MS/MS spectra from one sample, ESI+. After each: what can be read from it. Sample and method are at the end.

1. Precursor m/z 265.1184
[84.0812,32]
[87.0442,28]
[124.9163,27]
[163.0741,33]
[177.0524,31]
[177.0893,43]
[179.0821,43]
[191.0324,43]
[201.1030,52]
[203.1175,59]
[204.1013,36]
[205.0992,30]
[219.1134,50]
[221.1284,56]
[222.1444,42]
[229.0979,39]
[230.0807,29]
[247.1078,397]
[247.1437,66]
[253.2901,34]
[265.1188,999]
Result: Likely formula C13H16N2O4 ([M+H]+, ion C13H17N2O4+). Estimated probability 0.89. Retention time: 65 s.
Annotated peaks: 265.1188 precursor | 247.1078 C13H15N2O3+ (H2O lost) | 229.0979 C13H13N2O2+ (2 H2O lost) | 221.1284 C12H17N2O2+ (CO2 lost) | 219.1134 C12H15N2O2+ (CH2O2 lost) | 203.1175 C12H15N2O+ (CH2O3 lost) | 201.1030 C12H13N2O+ (CH2O2 + H2O lost) | 179.0821 C9H11N2O2+ (C4H6O2 lost) | 87.0442 C4H7O2+ | 84.0812 C5H10N+
Possible structures for C13H16N2O4 [M+H]+ (probability): 2-(4-methylpiperidin-1-yl)-5-nitrobenzoic acid, CC1CCN(c2ccc([N+](=O)[O-])cc2C(=O)O)CC1 14% | not listed 86%

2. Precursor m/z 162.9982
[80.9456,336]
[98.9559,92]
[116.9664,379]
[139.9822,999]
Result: Likely inorganic or metal-containing ion. Estimated probability 0.80. Retention time: 70 s.

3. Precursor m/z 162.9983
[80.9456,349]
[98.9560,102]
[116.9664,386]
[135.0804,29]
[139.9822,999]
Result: Likely inorganic or metal-containing ion. Estimated probability 0.80. Retention time: 64 s.

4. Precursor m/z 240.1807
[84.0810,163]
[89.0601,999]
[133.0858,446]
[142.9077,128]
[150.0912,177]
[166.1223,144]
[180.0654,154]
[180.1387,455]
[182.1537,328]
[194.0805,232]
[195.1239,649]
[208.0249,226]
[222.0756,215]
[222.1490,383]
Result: Composition C10H26NO5+; not identified further. A better scan would help confirm this. Retention time: 72 s.

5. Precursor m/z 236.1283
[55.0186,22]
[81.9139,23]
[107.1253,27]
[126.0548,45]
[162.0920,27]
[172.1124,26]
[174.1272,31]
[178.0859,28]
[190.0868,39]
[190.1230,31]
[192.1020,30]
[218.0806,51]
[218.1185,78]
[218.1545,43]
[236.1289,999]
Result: Likely formula C13H17NO3 ([M+H]+, ion C13H18NO3+). Estimated probability 0.72. Retention time: 64 s.
Annotated peaks: 236.1289 precursor | 218.1185 C13H16NO2+ (H2O lost) | 192.1020 C11H14NO2+ (C2H4O lost) | 190.1230 C12H16NO+ (CH2O2 lost) | 190.0868 C11H12NO2+ (C2H6O lost) | 178.0859 C10H12NO2+ (C3H6O lost) | 174.1272 C12H16N+ (CH2O3 lost) | 172.1124 C12H14N+ (CH2O2 + H2O lost) | 162.0920 C10H12NO+ (C3H6O2 lost) | 126.0548 C6H8NO2+ | 55.0186 C3H3O+

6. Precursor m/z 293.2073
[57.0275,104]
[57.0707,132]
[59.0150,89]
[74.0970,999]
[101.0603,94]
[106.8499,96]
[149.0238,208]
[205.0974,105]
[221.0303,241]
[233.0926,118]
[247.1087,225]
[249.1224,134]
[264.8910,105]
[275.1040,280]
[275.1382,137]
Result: Ion formula probably C13H29N2O5+. Another ion of the same compound would help confirm this. Retention time: 66 s.

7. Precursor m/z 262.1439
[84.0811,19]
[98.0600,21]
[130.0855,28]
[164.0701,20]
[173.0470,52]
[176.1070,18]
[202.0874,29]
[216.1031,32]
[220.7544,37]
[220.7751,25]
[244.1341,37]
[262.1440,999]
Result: Ion formula probably C15H20NO3+. Estimated probability 0.73. Retention time: 70 s.
Annotated peaks: 262.1440 precursor | 244.1341 C15H18NO2+ (H2O lost) | 216.1031 C13H14NO2+ (C2H6O lost) | 202.0874 C12H12NO2+ (C3H8O lost) | 176.1070 C11H14NO+ (C4H6O2 lost) | 173.0470 C10H7NO2+• | 164.0701 C9H10NO2+ (C6H10O lost) | 98.0600 C5H8NO+ | 84.0811 C5H10N+
Possible structures for C15H19NO3 [M+H]+ (probability): CCN(CC)c1ccc2c(C)c(CO)c(=O)oc2c1 14% | not listed 86%

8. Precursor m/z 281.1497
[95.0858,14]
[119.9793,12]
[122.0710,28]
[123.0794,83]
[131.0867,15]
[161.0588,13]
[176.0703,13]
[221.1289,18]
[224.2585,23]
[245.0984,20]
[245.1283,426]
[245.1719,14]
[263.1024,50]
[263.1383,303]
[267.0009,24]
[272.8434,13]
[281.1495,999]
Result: Composition C14H21N2O4+; not identified further. Retention time: 70 s.

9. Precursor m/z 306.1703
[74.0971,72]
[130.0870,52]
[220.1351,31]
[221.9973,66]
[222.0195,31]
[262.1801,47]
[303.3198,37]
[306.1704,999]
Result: Ion formula probably C17H24NO4+. A better scan would help confirm this. Estimated probability 0.79. Retention time: 67 s.
Annotated peaks: 306.1704 precursor | 262.1801 C16H24NO2+ (CO2 lost) | 130.0870 C6H12NO2+ | 74.0971 C4H12N+

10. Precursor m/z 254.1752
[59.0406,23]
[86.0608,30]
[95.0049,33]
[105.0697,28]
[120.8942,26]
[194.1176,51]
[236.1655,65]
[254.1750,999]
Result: Likely formula C14H23NO3 ([M+H]+, ion C14H24NO3+). Estimated probability 0.85. Retention time: 68 s.
Annotated peaks: 254.1750 precursor | 236.1655 C14H22NO2+ (H2O lost) | 194.1176 C11H16NO2+ (C3H8O lost) | 105.0697 C8H9+ | 86.0608 C4H8NO+
Possible structures for C14H23NO3 [M+H]+ (probability): 1-(2,5-dimethoxyphenyl)-2-(propan-2-ylamino)propan-1-ol, COc1ccc(OC)c(C(O)C(C)NC(C)C)c1 28% | COc1cccc(C(O)CN(C)C)c1OC(C)C 3% | not listed 69%

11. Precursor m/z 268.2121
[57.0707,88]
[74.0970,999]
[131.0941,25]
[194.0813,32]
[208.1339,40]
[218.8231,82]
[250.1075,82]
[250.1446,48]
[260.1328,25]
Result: Ion formula probably C12H30NO5+. Estimated probability 0.58. Retention time: 65 s.
Annotated peaks: 57.0707 C4H9+

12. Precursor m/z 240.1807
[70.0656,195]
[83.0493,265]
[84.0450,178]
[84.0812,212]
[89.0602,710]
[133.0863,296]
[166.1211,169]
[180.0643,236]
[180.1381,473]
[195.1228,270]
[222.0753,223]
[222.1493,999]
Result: Composition C10H26NO5+; not identified further. A better scan would help confirm this. Retention time: 66 s.

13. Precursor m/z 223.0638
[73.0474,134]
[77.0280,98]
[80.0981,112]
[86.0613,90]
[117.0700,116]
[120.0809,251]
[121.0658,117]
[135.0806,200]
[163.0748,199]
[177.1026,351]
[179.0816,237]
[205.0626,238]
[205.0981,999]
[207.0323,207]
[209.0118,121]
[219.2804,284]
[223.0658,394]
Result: Small ions: 135.0806 C9H11O+, 120.0809 C8H10N+, 117.0700 C9H9+. Retention time: 67 s.

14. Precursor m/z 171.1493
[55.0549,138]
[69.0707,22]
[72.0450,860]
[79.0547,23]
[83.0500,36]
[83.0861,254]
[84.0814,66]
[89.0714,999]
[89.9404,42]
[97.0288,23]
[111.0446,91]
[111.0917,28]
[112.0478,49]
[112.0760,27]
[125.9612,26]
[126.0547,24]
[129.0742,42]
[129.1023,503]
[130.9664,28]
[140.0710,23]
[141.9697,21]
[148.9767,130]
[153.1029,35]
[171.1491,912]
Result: Likely formula C9H18N2O ([M+H]+, ion C9H19N2O+). Estimated probability 0.87. Retention time: 71 s.
Annotated peaks: 171.1491 precursor | 129.1023 C6H13N2O+ (C3H6 lost) | 89.0714 C3H9N2O+ (C6H10 lost) | 84.0814 C5H10N+ (C4H9NO lost) | 83.0861 C6H11+ (C3H8N2O lost) | 72.0450 C3H6NO+ (C6H13N lost) | 55.0549 C4H7+
Possible structures for C9H18N2O [M+H]+ (probability): 3-Cyclohexyl-1,1-dimethylurea, CN(C)C(=O)NC1CCCCC1 14% | not listed 86%

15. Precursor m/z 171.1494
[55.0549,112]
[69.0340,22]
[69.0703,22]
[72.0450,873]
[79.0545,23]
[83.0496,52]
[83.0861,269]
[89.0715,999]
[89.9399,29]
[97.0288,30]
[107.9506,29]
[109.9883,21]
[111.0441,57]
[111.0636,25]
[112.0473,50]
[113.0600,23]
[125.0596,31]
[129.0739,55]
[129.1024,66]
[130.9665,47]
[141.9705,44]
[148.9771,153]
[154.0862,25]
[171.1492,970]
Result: Likely formula C9H18N2O ([M+H]+, ion C9H19N2O+). Estimated probability 0.88. Retention time: 66 s.
Annotated peaks: 171.1492 precursor | 129.1024 C6H13N2O+ (C3H6 lost) | 89.0715 C3H9N2O+ (C6H10 lost) | 83.0861 C6H11+ (C3H8N2O lost) | 83.0496 C5H7O+ (C4H12N2 lost) | 72.0450 C3H6NO+ (C6H13N lost) | 55.0549 C4H7+
Possible structures for C9H18N2O [M+H]+ (probability): 3-Cyclohexyl-1,1-dimethylurea, CN(C)C(=O)NC1CCCCC1 14% | not listed 86%

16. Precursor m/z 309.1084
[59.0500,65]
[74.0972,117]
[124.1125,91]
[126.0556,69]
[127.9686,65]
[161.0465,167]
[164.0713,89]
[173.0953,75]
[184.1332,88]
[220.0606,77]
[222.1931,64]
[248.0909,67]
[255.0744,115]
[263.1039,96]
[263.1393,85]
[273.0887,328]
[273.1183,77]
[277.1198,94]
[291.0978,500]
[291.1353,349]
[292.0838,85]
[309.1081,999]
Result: Ion formula probably C14H17N2O6+. Estimated probability 0.64. Retention time: 67 s.
Annotated peaks: 309.1081 precursor | 291.0978 C14H15N2O5+ (H2O lost) | 273.0887 C14H13N2O4+ (2 H2O lost) | 263.1039 C13H15N2O4+ (CH2O2 lost) | 255.0744 C11H13NO6+• | 220.0606 C11H10NO4+ (C3H7NO2 lost) | 164.0713 C9H10NO2+ | 126.0556 C6H8NO2+ | 124.1125 C8H14N+ | 74.0972 C4H12N+ | 59.0500 C3H7O+

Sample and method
Source given for the study: environmental samples
Mass spectrometer: Q Exactive HF
Preparation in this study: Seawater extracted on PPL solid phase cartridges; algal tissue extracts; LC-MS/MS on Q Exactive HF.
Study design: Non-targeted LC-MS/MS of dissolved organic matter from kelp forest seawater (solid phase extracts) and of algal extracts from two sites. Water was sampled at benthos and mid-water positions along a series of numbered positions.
Setting: kelp forest site 2
Extract: PPL solid phase extraction
Water position: Benthos
Material: seawater dissolved organic matter
Dataset: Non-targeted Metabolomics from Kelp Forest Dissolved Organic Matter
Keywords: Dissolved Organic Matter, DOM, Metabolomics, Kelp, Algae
